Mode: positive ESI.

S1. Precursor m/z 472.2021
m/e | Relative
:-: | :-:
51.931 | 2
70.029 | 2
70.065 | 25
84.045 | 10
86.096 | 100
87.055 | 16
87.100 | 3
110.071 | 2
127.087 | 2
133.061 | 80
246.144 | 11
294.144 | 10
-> Ion formula probably C19H30N5O9+. Confidence 0.61. RT = 0.9 min.
Peak formulas, by exact mass: 294.144 = C14H20N3O4+ | 246.144 = C10H20N3O4+ | 133.061 = C4H9N2O3+ | 87.055 = C3H7N2O+ | 86.096 = C5H12N+ | 84.045 = C4H6NO+ | 70.065 = C4H8N+
Possible structures for C19H29N5O9 [M+H]+ (probability): CC(C)CC(NC(=O)C(CC(=O)O)NC(=O)C1CCC(=O)N1)C(=O)NC(CC(N)=O)C(=O)O (in silico), p=0.15 | something else, p=0.85

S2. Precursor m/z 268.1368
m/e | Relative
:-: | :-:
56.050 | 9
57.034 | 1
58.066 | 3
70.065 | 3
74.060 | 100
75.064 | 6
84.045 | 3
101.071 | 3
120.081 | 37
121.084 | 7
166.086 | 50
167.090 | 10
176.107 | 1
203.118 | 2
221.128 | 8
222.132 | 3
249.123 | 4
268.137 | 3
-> Tentative formulas, best first: C14H22NO2S+ 0.88. If right, neutral C14H21NO2S, [M+H]+. If C14H22NO2S+: peaks explained: 166.086 C9H12NO2+, 120.081 C8H10N+, 74.060 C3H8NO+, 56.050 C3H6N+. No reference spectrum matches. RT = 0.9 min

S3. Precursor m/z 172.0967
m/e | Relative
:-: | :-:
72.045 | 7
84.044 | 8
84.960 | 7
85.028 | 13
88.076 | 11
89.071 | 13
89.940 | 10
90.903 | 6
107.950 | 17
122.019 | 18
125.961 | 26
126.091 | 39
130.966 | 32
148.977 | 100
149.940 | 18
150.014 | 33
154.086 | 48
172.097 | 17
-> C8H14NO3+; most likely C8H13NO3 as [M+H]+. No structure assigned. Some main peaks are unassigned, so the spectrum may be mixed. RT = 1.0 min

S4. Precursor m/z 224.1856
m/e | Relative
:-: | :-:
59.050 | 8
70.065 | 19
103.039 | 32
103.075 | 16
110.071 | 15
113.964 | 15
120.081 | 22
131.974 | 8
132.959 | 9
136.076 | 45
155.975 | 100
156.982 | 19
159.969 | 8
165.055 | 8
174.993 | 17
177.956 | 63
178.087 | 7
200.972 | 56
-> Ion formula probably C10H26NO4+. This scan alone may not settle the call. Some main peaks are unassigned, so the spectrum may be mixed. RT = 1.0 min

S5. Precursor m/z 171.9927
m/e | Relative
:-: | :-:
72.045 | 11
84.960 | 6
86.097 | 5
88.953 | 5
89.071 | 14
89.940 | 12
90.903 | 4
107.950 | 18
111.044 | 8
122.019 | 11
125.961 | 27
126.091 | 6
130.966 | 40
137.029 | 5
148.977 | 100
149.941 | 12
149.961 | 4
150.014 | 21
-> Reads as inorganic or metal-containing ion. Confidence 0.80. RT = 0.9 min

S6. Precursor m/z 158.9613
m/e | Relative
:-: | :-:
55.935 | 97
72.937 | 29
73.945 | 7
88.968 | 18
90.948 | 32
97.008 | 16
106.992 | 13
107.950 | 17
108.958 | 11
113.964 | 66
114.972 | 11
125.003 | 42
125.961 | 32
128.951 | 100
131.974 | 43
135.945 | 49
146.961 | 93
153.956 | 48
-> Reads as inorganic or metal-containing ion. Confidence 0.80. RT = 1.1 min

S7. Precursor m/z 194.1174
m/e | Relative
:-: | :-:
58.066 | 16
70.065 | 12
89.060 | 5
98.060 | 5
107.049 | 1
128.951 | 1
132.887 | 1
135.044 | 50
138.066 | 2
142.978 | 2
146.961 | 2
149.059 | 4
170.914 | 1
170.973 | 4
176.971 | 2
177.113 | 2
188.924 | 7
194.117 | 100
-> Tentatively (4-carboxyphenyl)methyl-trimethylazanium, C[N+](C)(C)Cc1ccc(C(=O)O)cc1 or a related isomer (C11H16NO2, [M]+). Confidence 0.51. RT = 0.8 min.
Peak formulas, by exact mass: 194.117 = C11H16NO2+ precursor | 149.059 = C9H9O2+ (C2H7N lost) | 135.044 = C8H7O2+ (C3H9N lost) | 98.060 = C5H8NO+ (C6H8O lost) | 70.065 = C4H8N+ | 58.066 = C3H8N+
Possible structures for C11H16NO2 [M]+ (probability): (4-carboxyphenyl)methyl-trimethylazanium, C[N+](C)(C)Cc1ccc(C(=O)O)cc1, p=0.37 | (3-carboxyphenyl)methyl-trimethylazanium, C[N+](C)(C)Cc1cccc(C(=O)O)c1, p=0.03 | something else, p=0.60

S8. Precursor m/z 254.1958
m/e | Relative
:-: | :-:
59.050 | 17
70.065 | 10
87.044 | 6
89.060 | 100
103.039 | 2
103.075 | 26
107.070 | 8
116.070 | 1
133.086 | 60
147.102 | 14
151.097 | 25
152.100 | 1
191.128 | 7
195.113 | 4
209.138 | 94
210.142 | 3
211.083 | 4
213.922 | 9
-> C11H28NO5+; most likely C11H24O5 as [M+NH4]+. No structure assigned. Class: Organooxygen compounds. Confidence 0.76. RT = 0.8 min.
Peak formulas, by exact mass: 209.138 = C9H21O5+ (C2H7N lost) | 191.128 = C9H19O4+ (C2H9NO lost) | 151.097 = C6H15O4+ | 133.086 = C6H13O3+ | 107.070 = C4H11O3+ | 103.075 = C5H11O2+ | 89.060 = C4H9O2+ | 87.044 = C4H7O2+ | 59.050 = C3H7O+
Possible structures for C11H24O5 [M+NH4]+ (probability): 2-[2-[2-(1-ethoxypropan-2-yloxy)ethoxy]ethoxy]ethanol, CCOCC(C)OCCOCCOCCO, p=0.15 | CCOC(C)COCCOCCOCCO (in silico), p=0.07 | something else, p=0.78

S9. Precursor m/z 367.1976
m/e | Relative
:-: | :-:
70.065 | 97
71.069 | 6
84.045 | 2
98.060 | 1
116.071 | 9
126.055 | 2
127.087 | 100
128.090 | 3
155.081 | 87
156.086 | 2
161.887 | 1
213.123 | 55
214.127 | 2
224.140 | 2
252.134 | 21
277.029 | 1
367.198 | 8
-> Tentatively NCC(=O)N1CCCC1C(=O)N1CCCC1C(=O)N1CCCC1C(=O)O or a related isomer (C17H26N4O5, [M+H]+). Class: Polypeptides. Confidence 0.65. RT = 0.9 min.
Peak formulas, by exact mass: 367.198 = C17H27N4O5+ precursor | 252.134 = C12H18N3O3+ | 213.123 = C10H17N2O3+ | 155.081 = C7H11N2O2+ | 127.087 = C6H11N2O+ | 116.071 = C5H10NO2+ | 70.065 = C4H8N+
Possible structures for C17H26N4O5 [M+H]+ (probability): NCC(=O)N1CCCC1C(=O)N1CCCC1C(=O)N1CCCC1C(=O)O, p=0.65 | something else, p=0.35

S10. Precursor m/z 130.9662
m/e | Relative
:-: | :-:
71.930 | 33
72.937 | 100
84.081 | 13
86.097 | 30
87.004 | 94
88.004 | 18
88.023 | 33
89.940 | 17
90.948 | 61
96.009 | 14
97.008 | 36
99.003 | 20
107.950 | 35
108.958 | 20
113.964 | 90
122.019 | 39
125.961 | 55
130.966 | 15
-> Reads as iron adduct ion (FeC2H5NO2+). Confidence 0.97. RT = 0.8 min

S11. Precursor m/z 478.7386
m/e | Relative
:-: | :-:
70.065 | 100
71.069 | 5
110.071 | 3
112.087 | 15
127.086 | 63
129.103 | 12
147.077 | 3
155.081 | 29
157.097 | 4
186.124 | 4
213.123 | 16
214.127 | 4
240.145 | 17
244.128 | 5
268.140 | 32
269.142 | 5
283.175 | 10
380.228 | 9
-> By mass alone: 129.103 C6H13N2O+, 127.086 C6H11N2O+, 112.087 C5H10N3+, 70.065 C4H8N+. Possible markers: 70.065 (proline immonium). No formula scored well. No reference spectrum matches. RT = 0.8 min

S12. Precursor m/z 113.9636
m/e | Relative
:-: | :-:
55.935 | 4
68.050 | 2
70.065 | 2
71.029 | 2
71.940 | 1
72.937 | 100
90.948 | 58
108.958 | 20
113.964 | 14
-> Reads as iron adduct ion (FeC2H4NO+). Confidence 0.97. RT = 1.1 min

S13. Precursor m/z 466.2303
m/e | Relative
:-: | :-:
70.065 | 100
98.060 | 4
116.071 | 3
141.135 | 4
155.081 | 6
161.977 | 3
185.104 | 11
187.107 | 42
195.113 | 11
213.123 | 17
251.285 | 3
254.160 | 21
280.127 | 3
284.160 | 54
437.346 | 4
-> By mass alone: 155.081 C7H11N2O2+, 70.065 C4H8N+. Possible markers: 70.065 (proline immonium). No formula scored well. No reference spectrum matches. RT = 1.0 min

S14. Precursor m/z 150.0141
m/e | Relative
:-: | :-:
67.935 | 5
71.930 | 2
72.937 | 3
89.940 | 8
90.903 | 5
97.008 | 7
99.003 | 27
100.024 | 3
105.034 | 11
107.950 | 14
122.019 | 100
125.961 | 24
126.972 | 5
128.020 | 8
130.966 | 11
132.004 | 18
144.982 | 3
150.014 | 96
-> Precursor loses H2O to 132.004, CO to 122.019. No formula scored well. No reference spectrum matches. RT = 1.0 min

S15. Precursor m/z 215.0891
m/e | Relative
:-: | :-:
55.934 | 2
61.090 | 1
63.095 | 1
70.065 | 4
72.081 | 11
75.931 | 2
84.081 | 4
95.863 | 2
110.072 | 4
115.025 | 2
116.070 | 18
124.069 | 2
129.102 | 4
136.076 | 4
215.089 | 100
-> By mass alone: 136.076 C8H10NO+, 84.081 C5H10N+, 72.081 C4H10N+, 70.065 C4H8N+. Possible markers: 136.076 (tyrosine immonium), 84.081 (lysine or pipecolate immonium), 70.065 (proline immonium). No formula scored well. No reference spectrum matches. RT = 0.9 min

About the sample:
Organism or sample type: Homo sapiens
Mass spectrometer: Q Exactive
Study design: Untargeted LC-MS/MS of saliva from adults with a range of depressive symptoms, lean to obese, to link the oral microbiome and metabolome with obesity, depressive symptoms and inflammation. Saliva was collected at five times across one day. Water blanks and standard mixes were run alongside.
Sample: extract: 80% methanol; time: 16:00 h; material: saliva
Project: SEED - Saliva Dataset
Keywords: saliva, human, SEED
